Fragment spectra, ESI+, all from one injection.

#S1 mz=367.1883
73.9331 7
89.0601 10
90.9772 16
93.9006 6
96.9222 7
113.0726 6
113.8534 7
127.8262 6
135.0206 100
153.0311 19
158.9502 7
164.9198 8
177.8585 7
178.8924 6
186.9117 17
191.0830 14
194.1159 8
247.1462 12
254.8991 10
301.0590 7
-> Tentative composition C18H32KO5+. This ion alone may not settle the call. (p = 0.68). It comes off at 273 s.

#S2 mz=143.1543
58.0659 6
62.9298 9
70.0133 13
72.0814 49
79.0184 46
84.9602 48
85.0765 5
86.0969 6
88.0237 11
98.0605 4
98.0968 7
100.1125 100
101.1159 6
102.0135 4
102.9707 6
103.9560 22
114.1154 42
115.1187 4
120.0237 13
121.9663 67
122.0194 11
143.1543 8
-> Peaks explained: 100.1125 C6H14N+, 98.0968 C6H12N+, 72.0814 C4H10N+. Ion C8H19N2+, likely [M+H]+ of C8H18N2; structure open. Some main peaks are unassigned, so the spectrum may be mixed. It comes off at 274 s.

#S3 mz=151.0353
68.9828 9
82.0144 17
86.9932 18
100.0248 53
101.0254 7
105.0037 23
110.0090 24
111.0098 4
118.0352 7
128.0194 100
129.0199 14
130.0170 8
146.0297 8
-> Probably not a sample metabolite as such: magnesium adduct ion, MgC5H7N2O2+. (p = 0.79). It comes off at 275 s.

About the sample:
Species: Homo sapiens
Instrument: Q Exactive
Study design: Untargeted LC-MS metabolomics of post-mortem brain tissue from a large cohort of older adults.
Run details: material: brain tissue
Dataset: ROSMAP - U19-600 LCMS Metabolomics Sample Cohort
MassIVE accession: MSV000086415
